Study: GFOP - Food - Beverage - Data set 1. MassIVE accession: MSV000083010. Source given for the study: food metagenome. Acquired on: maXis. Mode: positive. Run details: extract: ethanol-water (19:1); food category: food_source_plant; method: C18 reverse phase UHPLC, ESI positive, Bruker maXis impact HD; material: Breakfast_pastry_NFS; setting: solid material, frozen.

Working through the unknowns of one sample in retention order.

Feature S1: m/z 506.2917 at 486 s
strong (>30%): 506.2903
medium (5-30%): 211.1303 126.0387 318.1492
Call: Best ion formula, uncertain: C26H45NNaO5S+. This ion alone may not settle the call. (p = 0.70).
Fragment ions: 211.1303: C10H20NaO3+; 318.1492: C16H25NNaO2S+; 506.2903: C26H45NNaO5S+ (precursor)

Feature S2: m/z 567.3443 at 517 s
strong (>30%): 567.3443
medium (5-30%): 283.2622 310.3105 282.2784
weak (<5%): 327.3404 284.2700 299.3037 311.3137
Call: Formula candidates: C33H47N2O6+ (69% of fragment height). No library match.

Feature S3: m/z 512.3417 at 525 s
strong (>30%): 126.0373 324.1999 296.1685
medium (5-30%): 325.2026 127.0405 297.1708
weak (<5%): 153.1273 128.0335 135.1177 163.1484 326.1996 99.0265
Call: Formula candidates: C28H50NO5S+ (94% of fragment height). The first would be C28H49NO5S as [M+H]+. Assuming C28H50NO5S+: fragments: 324.1999 C18H30NO2S+, 296.1685 C16H26NO2S+, 153.1273 C10H17O+, 128.0335 C5H6NO3+, 126.0373 C6H8NS+. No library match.

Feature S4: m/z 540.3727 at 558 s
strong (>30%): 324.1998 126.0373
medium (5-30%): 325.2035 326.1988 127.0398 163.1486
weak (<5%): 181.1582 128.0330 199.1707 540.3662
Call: Formula candidates: C30H54NO5S+ (81% of fragment height). The first would be C30H53NO5S as [M+H]+. Assuming C30H54NO5S+: fragments: 326.1988 C14H32NO5S+, 324.1998 C18H30NO2S+, 181.1582 C12H21O+, 163.1486 C12H19+, 126.0373 C6H8NS+. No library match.

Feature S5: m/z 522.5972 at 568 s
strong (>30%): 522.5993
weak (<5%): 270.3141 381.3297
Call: Best ion formula, uncertain: C36H76N+. This scan alone may not settle the call.
